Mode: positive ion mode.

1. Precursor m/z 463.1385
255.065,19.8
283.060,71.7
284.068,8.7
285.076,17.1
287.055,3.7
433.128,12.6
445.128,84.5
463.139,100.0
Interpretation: [M+H]+ of C26H22O8; a weak lead is COc1ccc(-c2coc3c4c(ccc3c2=O)OC(c2ccc(O)c(OC)c2)C(CO)O4)cc1 or something close to it. Confidence 0.51. RT = 7.2 min.
Possible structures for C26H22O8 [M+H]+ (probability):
  COc1ccc(-c2coc3c4c(ccc3c2=O)OC(c2ccc(O)c(OC)c2)C(CO)O4)cc1, p=0.37
  COc1cc(C2Oc3cc(-c4cc(=O)c5ccccc5o4)cc(OC)c3OC2CO)ccc1O, p=0.05
  other, p=0.58
Annotated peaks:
  463.139 C26H23O8+ (precursor)
  445.128 C26H21O7+
  433.128 C25H21O7+
  287.055 C15H11O6+
  285.076 C16H13O5+
  284.068 C16H12O5+•
  283.060 C16H11O5+
  255.065 C15H11O4+

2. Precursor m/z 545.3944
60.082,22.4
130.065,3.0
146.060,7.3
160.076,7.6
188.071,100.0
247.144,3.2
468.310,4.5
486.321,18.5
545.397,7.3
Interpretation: Best ion formula, uncertain: C32H53N2O5+. Confidence 0.64. RT = 7.3 min.
Annotated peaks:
  545.397 C32H53N2O5+ (precursor)
  486.321 C29H44NO5+
  468.310 C29H42NO4+
  188.071 C11H10NO2+
  160.076 C10H10NO+
  146.060 C9H8NO+
  60.082 C3H10N+

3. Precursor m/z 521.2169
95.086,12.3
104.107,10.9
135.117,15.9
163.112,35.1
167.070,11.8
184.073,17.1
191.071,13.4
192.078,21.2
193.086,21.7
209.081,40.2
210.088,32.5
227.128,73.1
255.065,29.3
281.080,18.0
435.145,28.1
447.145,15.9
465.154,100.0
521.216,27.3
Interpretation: Precursor loses C4H8 to 465.154. By mass alone: 135.117 C10H15+, 104.107 C5H14NO+, 95.086 C7H11+. RT = 7.4 min

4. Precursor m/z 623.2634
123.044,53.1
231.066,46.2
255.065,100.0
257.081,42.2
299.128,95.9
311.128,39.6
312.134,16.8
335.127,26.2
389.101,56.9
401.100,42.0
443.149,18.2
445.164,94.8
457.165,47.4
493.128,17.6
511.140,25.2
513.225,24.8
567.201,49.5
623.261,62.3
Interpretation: C38H39O8+; most likely C38H38O8 as [M+H]+. No structure assigned. Confidence 0.77. RT = 7.2 min.
Annotated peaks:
  623.261 C38H39O8+ (precursor)
  567.201 C34H31O8+
  511.140 C30H23O8+
  493.128 C30H21O7+
  457.165 C28H25O6+
  445.164 C27H25O6+
  443.149 C27H23O6+
  389.101 C23H17O6+
  335.127 C21H19O4+
  312.134 C19H20O4+•
  311.128 C19H19O4+
  299.128 C18H19O4+
  257.081 C15H13O4+
  255.065 C15H11O4+
  231.066 C13H11O4+
  123.044 C7H7O2+

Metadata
Source: Stylosanthes biflora
MS platform: Orbitrap Fusion
Study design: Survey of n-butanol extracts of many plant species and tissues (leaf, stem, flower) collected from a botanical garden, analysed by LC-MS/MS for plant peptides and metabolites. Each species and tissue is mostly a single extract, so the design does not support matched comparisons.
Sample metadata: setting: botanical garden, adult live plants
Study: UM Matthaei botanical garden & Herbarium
